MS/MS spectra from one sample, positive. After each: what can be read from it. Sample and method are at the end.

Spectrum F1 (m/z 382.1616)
84.0445 5 C4H6NO+
85.0285 4
87.0554 6 C3H7N2O+
98.0601 3
102.0550 13 C4H8NO2+
105.0659 4
120.0809 33 C8H10N+
126.0551 42 C6H8NO2+
144.0656 13 C6H10NO3+
153.0659 3
154.0500 36 C7H8NO3+
166.0865 31 C9H12NO2+
170.0452 2
171.0766 33 C7H11N2O3+
172.0604 5 C7H10NO4+
189.0871 100 C7H13N2O4+
199.0717 3
217.0822 64 C8H13N2O5+
231.1134 6 C13H15N2O2+
277.1181 8 C14H17N2O4+
Interpretation: [M+H]+ of C17H23N3O7; probably Ser-Glu-Phe, NC(CO)C(=O)NC(CCC(=O)O)C(=O)NC(Cc1ccccc1)C(=O)O or a near isomer. RT = 104 s.
Candidates for C17H23N3O7 [M+H]+, with the chance of each: Ser-Glu-Phe, NC(CO)C(=O)NC(CCC(=O)O)C(=O)NC(Cc1ccccc1)C(=O)O 75%; none of these 25%

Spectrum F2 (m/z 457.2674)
80.0409 5
86.0966 63 C5H12N+
116.0707 6 C5H10NO2+
148.0607 11 C5H10NO4+
155.0763 6
162.0764 6 C6H12NO4+
169.1337 100 C9H17N2O+
185.1655 18 C10H21N2O+
197.1286 64 C10H17N2O2+
199.1820 7
211.1443 5 C11H19N2O2+
213.1592 12 C11H21N2O2+
215.1386 27 C10H19N2O3+
227.1020 13 C10H15N2O4+
231.0975 58 C9H15N2O5+
259.1289 26 C11H19N2O5+
261.1445 39 C11H21N2O5+
284.1026 6
310.2113 17
351.6807 6
355.1954 6
457.2627 37 C21H37N4O7+ precursor
Interpretation: C21H37N4O7+; most likely C21H36N4O7 as [M+H]+. No structure assigned. RT = 114 s

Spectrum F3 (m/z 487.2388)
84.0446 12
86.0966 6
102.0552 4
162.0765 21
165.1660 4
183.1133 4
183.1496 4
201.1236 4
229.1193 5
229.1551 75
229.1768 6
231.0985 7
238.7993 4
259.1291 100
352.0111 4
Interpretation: Fragments with one fitting formula: 162.0765 C6H12NO4+, 86.0966 C5H12N+, 84.0446 C4H6NO+. Formula: undetermined. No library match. RT = 110 s

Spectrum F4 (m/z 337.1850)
84.0810 4 C5H10N+
86.0967 4 C5H12N+
129.1024 3
165.0637 29 C6H10N2NaO2+
177.1002 2
183.0742 100 C6H12N2NaO3+
337.1856 26 C14H26N4NaO4+ precursor
Interpretation: Tentative composition C14H26N4NaO4+. This ion alone may not settle the call. RT = 99 s

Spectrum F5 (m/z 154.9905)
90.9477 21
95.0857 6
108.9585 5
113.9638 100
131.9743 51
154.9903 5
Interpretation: Likely inorganic or metal-containing ion. RT = 107 s

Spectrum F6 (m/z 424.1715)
84.0446 50 C4H6NO+
86.0969 3
102.0550 29 C4H8NO2+
109.0157 2
120.0809 85 C8H10N+
129.0659 10 C5H9N2O2+
130.0492 4 C5H8NO3+
136.0760 9 C8H10NO+
166.0865 100 C9H12NO2+
167.0814 14 C8H11N2O2+
168.0651 4
195.0763 20 C9H11N2O3+
213.0873 19 C9H13N2O4+
231.0960 24
231.1174 5 C18H15+
235.1456 3
241.0819 24 C10H13N2O5+
259.0927 7 C10H15N2O6+
277.1184 10 C14H17N2O4+
340.8049 3
407.1898 6
Interpretation: Tentatively Glu-Glu-Phe, NC(CCC(=O)O)C(=O)NC(CCC(=O)O)C(=O)NC(Cc1ccccc1)C(=O)O or a related isomer (C19H25N3O8, [M+H]+). Likely class: Polypeptides. RT = 110 s.
Candidates for C19H25N3O8 [M+H]+, with the chance of each: Glu-Glu-Phe, NC(CCC(=O)O)C(=O)NC(CCC(=O)O)C(=O)NC(Cc1ccccc1)C(=O)O 68%; none of these 32%

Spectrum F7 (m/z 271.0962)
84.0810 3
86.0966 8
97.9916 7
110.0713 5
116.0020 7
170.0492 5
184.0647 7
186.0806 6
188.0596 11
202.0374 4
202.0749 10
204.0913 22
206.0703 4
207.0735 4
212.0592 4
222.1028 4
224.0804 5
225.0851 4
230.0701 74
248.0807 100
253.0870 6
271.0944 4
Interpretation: Likely calcium adduct ion: CaC10H19N2O4+. RT = 115 s

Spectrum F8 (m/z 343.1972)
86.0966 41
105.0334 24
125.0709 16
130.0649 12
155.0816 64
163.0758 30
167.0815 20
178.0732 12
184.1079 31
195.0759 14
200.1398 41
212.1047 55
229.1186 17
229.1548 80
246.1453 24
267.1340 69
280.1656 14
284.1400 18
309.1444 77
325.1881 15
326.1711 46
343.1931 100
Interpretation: Precursor loses NH3 to 326.1711. Ranked ion formulas (unconfirmed): C15H27N4O5+ (89% of fragment height). If right, neutral C15H26N4O5, [M+H]+. Assuming C15H27N4O5+: fragments: 326.1711 C15H24N3O5+, 325.1881 C15H25N4O4+, 280.1656 C14H22N3O3+, 267.1340 C13H19N2O4+, 246.1453 C10H20N3O4+, 229.1548 C11H21N2O3+, 229.1186 C10H17N2O4+, 200.1398 C9H18N3O2+, 195.0759 C9H11N2O3+, 184.1079 C8H14N3O2+, 167.0815 C8H11N2O2+, 163.0758 C10H11O2+, 155.0816 C7H11N2O2+, 130.0649 C9H8N+, 125.0709 C6H9N2O+, 105.0334 C7H5O+, 86.0966 C5H12N+. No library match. RT = 96 s

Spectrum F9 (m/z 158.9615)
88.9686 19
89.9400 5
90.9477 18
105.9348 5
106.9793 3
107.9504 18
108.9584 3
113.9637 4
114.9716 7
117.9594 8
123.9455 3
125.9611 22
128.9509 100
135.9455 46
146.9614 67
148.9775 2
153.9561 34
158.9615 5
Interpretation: Likely inorganic or metal-containing ion. RT = 114 s

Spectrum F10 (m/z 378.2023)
86.0967 4
98.0602 2
104.0530 3
120.0809 32 C8H10N+
129.1027 2
130.0873 2
136.0760 8 C8H10NO+
155.0814 2
169.1339 14 C9H17N2O+
182.0812 4
188.0745 3
197.1289 12 C10H17N2O2+
212.1036 2
215.1396 5 C10H19N2O3+
217.1341 17 C13H17N2O+
231.0978 100 C9H15N2O5+
233.0958 3
233.1289 9 C13H17N2O2+
245.1284 12 C14H17N2O2+
261.1231 4 C14H17N2O3+
279.1342 70 C14H19N2O4+
378.2029 8 C19H28N3O5+ precursor
Interpretation: Tentatively Val-Pro-Tyr, CC(C)C(N)C(=O)N1CCCC1C(=O)NC(Cc1ccc(O)cc1)C(=O)O or a related isomer (C19H27N3O5, [M+H]+). RT = 111 s.
Candidates for C19H27N3O5 [M+H]+, with the chance of each: Val-Pro-Tyr, CC(C)C(N)C(=O)N1CCCC1C(=O)NC(Cc1ccc(O)cc1)C(=O)O 54%; Pro-Val-Tyr, CC(C)C(NC(=O)C1CCCN1)C(=O)NC(Cc1ccc(O)cc1)C(=O)O 3%; none of these 43%

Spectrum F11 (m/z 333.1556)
83.0605 42 C4H7N2+
84.0447 23 C4H6NO+
84.0810 11 C5H10N+
86.0966 8 C5H12N+
101.0711 10 C4H9N2O+
129.1021 7 C6H13N2O+
130.0652 46 C9H8N+
132.0809 19 C9H10N+
146.0601 8 C9H8NO+
149.0603 6 C9H9O2+
159.0918 14 C10H11N2+
170.0605 9 C11H8NO+
173.1283 11 C8H17N2O2+
174.1318 11
187.0865 8 C11H11N2O+
188.0707 68 C11H10NO2+
205.0977 27 C11H13N2O2+
225.1028 6 C14H13N2O+
269.1407 17 C15H17N4O+
270.1239 36 C15H16N3O2+
315.1454 100 C16H19N4O3+
316.1294 38 C16H18N3O4+
Interpretation: Tentatively Glutaminyl-tryptophan, NC(=O)CCC(N)C(=O)NC(Cc1c[nH]c2ccccc12)C(=O)O or a related isomer (C16H20N4O4, [M+H]+). Likely class: Carboxylic acids and derivatives. RT = 113 s.
Candidates for C16H20N4O4 [M+H]+, with the chance of each: Glutaminyl-tryptophan, NC(=O)CCC(N)C(=O)NC(Cc1c[nH]c2ccccc12)C(=O)O 65%; NC(=O)C(N)CCC(=O)NC(Cc1c[nH]c2ccccc12)C(=O)O 4%; none of these 31%

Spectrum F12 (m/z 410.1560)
84.0446 31 C4H6NO+
84.0811 4 C5H10N+
88.0394 17 C3H6NO2+
98.0238 7 C4H4NO2+
102.0549 35 C4H8NO2+
120.0809 78 C8H10N+
129.1028 7 C6H13N2O+
136.0758 5 C8H10NO+
157.0611 10 C6H9N2O3+
166.0863 63 C9H12NO2+
172.0604 7 C7H10NO4+
181.0609 65 C8H9N2O3+
185.0560 6 C7H9N2O4+
187.9722 5
199.0716 30 C8H11N2O4+
206.0197 4
217.0822 100 C8H13N2O5+
231.1132 5 C13H15N2O2+
245.0771 42 C9H13N2O6+
277.1179 7 C14H17N2O4+
281.1128 5 C13H17N2O5+
328.1314 6
Interpretation: Tentatively Asp-Glu-Phe, NC(CC(=O)O)C(=O)NC(CCC(=O)O)C(=O)NC(Cc1ccccc1)C(=O)O or a related isomer (C18H23N3O8, [M+H]+). RT = 106 s.
Candidates for C18H23N3O8 [M+H]+, with the chance of each: Asp-Glu-Phe, NC(CC(=O)O)C(=O)NC(CCC(=O)O)C(=O)NC(Cc1ccccc1)C(=O)O 63%; none of these 37%

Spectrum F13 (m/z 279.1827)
78.0375 9
84.0811 5 C5H10N+
86.0965 10 C5H12N+
95.0605 24 C5H7N2+
102.0372 19
129.1022 5 C6H13N2O+
131.0636 19
132.0477 12
136.0756 3
142.0858 3
149.0236 3
149.0744 100
157.1333 3
163.1237 3
166.0978 11 C8H12N3O+
180.1496 81 C10H18N3+
208.1447 78 C11H18N3O+
214.9223 5
243.1165 3
251.1867 42 C13H23N4O+
261.1269 33
279.1821 35 C14H23N4O2+ precursor
Interpretation: Tentative composition C14H23N4O2+. This ion alone may not settle the call. RT = 95 s

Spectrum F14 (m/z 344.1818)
86.0966 32 C5H12N+
88.0394 9 C3H6NO2+
116.0708 6 C5H10NO2+
125.0709 11 C6H9N2O+
132.1020 9 C6H14NO2+
141.1028 4
155.0818 10 C7H11N2O2+
167.0817 13 C8H11N2O2+
168.0661 2
183.1496 2
185.0922 100 C8H13N2O3+
195.0764 2
196.0610 8 C9H10NO4+
201.1236 6 C9H17N2O3+
213.0872 67 C9H13N2O4+
229.1550 58 C11H21N2O3+
231.0972 3
247.1287 7 C10H19N2O5+
267.1341 15 C13H19N2O4+
309.1446 17 C15H21N2O5+
326.1716 8 C15H24N3O5+
344.1819 36 C15H26N3O6+ precursor
Interpretation: Tentatively Asp-Pro-Ile, CCC(C)C(NC(=O)C1CCCN1C(=O)C(N)CC(=O)O)C(=O)O or a related isomer (C15H25N3O6, [M+H]+). RT = 101 s.
Candidates for C15H25N3O6 [M+H]+, with the chance of each: Asp-Pro-Ile, CCC(C)C(NC(=O)C1CCCN1C(=O)C(N)CC(=O)O)C(=O)O 34%; Asp-Pro-Leu, CC(C)CC(NC(=O)C1CCCN1C(=O)C(N)CC(=O)O)C(=O)O 16%; none of these 50%

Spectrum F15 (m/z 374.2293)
86.0966 100 C5H12N+
148.0604 9 C5H10NO4+
199.1805 46 C11H23N2O+
227.1758 19 C12H23N2O2+
261.1450 12 C11H21N2O5+
330.1411 2
Interpretation: Tentatively Ile-Ile-Glu, CCC(C)C(N)C(=O)NC(C(=O)NC(CCC(=O)O)C(=O)O)C(C)CC or a related isomer (C17H31N3O6, [M+H]+). RT = 99 s.
Candidates for C17H31N3O6 [M+H]+, with the chance of each: Ile-Ile-Glu, CCC(C)C(N)C(=O)NC(C(=O)NC(CCC(=O)O)C(=O)O)C(C)CC 17%; Leu-Leu-Glu, CC(C)CC(N)C(=O)NC(CC(C)C)C(=O)NC(CCC(=O)O)C(=O)O 10%; Ile-Leu-Glu, CCC(C)C(N)C(=O)NC(CC(C)C)C(=O)NC(CCC(=O)O)C(=O)O 7%; Leu-Ile-Glu, CCC(C)C(NC(=O)C(N)CC(C)C)C(=O)NC(CCC(=O)O)C(=O)O 5%; none of these 61%

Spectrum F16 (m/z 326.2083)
86.0965 9 C5H12N+
98.0599 6 C5H8NO+
110.0713 14 C5H8N3+
116.0705 12 C5H10NO2+
126.0553 10 C6H8NO2+
129.1025 3
167.0931 2
167.1183 2
183.1495 46 C10H19N2O+
195.1128 6 C10H15N2O2+
211.1444 20 C11H19N2O2+
213.1222 3
216.8325 2
229.1550 100 C11H21N2O3+
326.2077 74 C16H28N3O4+ precursor
Interpretation: Tentatively Pro-Pro-Ile, CCC(C)C(NC(=O)C1CCCN1C(=O)C1CCCN1)C(=O)O or a related isomer (C16H27N3O4, [M+H]+). Likely class: Polypeptides. RT = 108 s.
Candidates for C16H27N3O4 [M+H]+, with the chance of each: Pro-Pro-Ile, CCC(C)C(NC(=O)C1CCCN1C(=O)C1CCCN1)C(=O)O 31%; none of these 69%

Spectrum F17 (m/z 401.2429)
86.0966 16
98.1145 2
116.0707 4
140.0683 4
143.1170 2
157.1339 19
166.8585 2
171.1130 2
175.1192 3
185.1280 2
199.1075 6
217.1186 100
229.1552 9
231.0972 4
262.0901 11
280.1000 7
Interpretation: Fragments with one fitting formula: 157.1339 C8H17N2O+, 86.0966 C5H12N+. Ranked ion formulas (unconfirmed): C23H33N2O4+ (60% of fragment height). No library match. RT = 101 s

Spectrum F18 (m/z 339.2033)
84.0811 2
86.0603 4
86.0967 4 C5H12N+
95.0604 21 C5H7N2+
107.0607 4 C6H7N2+
114.0549 3
163.1231 3
180.1497 100 C10H18N3+
196.1442 2
208.1447 63 C11H18N3O+
209.1284 3
226.1557 7 C11H20N3O2+
293.1964 2
315.8865 2
Interpretation: C16H27N4O4+; most likely C16H26N4O4 as [M+H]+. No structure assigned. Likely class: Carboxylic acids and derivatives. This scan alone may not settle the call. RT = 114 s

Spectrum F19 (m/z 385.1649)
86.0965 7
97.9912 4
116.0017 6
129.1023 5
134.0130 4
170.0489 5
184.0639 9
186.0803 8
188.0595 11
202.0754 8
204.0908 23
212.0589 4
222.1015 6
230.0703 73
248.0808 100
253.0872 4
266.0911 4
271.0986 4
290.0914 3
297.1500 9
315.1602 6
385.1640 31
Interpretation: Fragments with one fitting formula: 129.1023 C6H13N2O+, 86.0965 C5H12N+. Formula: undetermined. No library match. RT = 115 s

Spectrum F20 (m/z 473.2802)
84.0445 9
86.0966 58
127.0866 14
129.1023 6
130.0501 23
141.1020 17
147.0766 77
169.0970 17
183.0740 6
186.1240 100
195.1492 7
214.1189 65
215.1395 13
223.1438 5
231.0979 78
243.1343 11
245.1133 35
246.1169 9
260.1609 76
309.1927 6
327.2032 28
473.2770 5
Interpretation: Fragments with one fitting formula: 147.0766 C5H11N2O3+, 130.0501 C5H8NO3+, 129.1023 C6H13N2O+, 127.0866 C6H11N2O+, 86.0966 C5H12N+, 84.0445 C4H6NO+. Ranked ion formulas (unconfirmed): C22H41N4O5S+ (98% of fragment height). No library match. RT = 97 s

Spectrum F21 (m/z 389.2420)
84.0446 6 C4H6NO+
84.0810 34 C5H10N+
86.0969 7 C5H12N+
101.1077 2
102.0554 2
129.1023 100 C6H13N2O+
139.0867 3
147.1139 2
157.0974 5 C7H13N2O2+
187.1079 3
195.1138 3
201.1230 2
222.1239 7
233.1144 7
240.1347 31 C11H18N3O3+
243.1335 3
258.1447 6 C11H20N3O4+
260.1968 4 C12H26N3O3+
272.1229 2
276.1569 4
371.2303 14 C17H31N4O5+
389.2402 16 C17H33N4O6+ precursor
Interpretation: Tentatively Glu-Lys-Leu, CC(C)CC(NC(=O)C(CCCCN)NC(=O)C(N)CCC(=O)O)C(=O)O or a related isomer (C17H32N4O6, [M+H]+). Likely class: Polypeptides. RT = 104 s.
Candidates for C17H32N4O6 [M+H]+, with the chance of each: Glu-Lys-Leu, CC(C)CC(NC(=O)C(CCCCN)NC(=O)C(N)CCC(=O)O)C(=O)O 16%; Glu-Lys-Ile, CCC(C)C(NC(=O)C(CCCCN)NC(=O)C(N)CCC(=O)O)C(=O)O 5%; none of these 79%

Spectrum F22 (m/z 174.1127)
86.0966 100 C5H12N+
128.1070 48 C7H14NO+
132.1019 17 C6H14NO2+
Interpretation: Tentatively N-acetyl-l-leucine, CC(=O)NC(CC(C)C)C(=O)O or a related isomer (C8H15NO3, [M+H]+). RT = 113 s.
Candidates for C8H15NO3 [M+H]+, with the chance of each: N-acetyl-l-leucine, CC(=O)NC(CC(C)C)C(=O)O 63%; N-Acetyl-allo-isoleucine, CCC(C)C(NC(C)=O)C(=O)O 6%; N-acetyl-d-norleucine, CCCCC(NC(C)=O)C(=O)O 6%; none of these 25%

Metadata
Species: Bacillus subtilis
MS platform: Q Exactive
Preparation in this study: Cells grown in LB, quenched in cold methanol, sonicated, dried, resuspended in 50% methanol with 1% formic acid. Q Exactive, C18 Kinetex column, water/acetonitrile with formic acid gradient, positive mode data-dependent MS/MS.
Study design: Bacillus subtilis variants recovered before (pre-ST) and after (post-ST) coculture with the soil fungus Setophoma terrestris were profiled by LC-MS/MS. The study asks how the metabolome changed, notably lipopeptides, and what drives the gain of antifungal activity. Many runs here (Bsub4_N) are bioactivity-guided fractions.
Project: Bacillus-Fungus interaction IV
Accession: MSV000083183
